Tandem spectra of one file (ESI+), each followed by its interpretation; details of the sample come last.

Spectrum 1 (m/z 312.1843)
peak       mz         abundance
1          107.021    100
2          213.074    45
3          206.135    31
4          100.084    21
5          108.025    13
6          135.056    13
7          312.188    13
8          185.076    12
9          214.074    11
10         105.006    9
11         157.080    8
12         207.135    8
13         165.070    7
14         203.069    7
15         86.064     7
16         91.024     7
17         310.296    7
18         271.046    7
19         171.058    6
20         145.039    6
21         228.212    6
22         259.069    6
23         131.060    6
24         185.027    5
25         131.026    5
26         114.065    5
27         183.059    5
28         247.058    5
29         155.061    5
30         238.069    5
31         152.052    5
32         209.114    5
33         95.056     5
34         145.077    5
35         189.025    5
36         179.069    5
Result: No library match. No formula scored well. Retention 21 s.

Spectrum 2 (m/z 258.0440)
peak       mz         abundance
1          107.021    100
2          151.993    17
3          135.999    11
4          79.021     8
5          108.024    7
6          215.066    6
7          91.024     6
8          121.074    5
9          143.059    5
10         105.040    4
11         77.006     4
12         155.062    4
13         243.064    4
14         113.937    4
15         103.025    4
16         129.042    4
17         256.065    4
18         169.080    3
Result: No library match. Candidate ion formulas, none certain: C10H12NO5S+ (43% of fragment height). Retention 40 s.

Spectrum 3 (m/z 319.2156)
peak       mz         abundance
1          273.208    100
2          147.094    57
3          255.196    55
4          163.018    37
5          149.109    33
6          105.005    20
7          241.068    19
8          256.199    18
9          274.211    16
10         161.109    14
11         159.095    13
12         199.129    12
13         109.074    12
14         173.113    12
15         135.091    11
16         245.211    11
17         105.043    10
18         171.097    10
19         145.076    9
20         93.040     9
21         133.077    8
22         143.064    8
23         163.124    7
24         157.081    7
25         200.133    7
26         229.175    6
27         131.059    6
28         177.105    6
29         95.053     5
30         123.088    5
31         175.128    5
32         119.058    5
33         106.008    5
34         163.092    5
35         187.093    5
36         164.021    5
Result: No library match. No formula scored well. Small ions: 145.076 C9H9N2+, 135.091 C8H11N2+. Retention 61 s.

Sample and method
Sample origin: Moorena bouillonii
Mass spectrometer: impact HD
Setting: Guam
Latitude and longitude as deposited: 13.44 N, 144.64 E
Material: cyanobacterial biomass
Extract: dichloromethane-methanol (2:1)
Shrimp association: nonshrimp
Title: Moorena bouillonii extracts
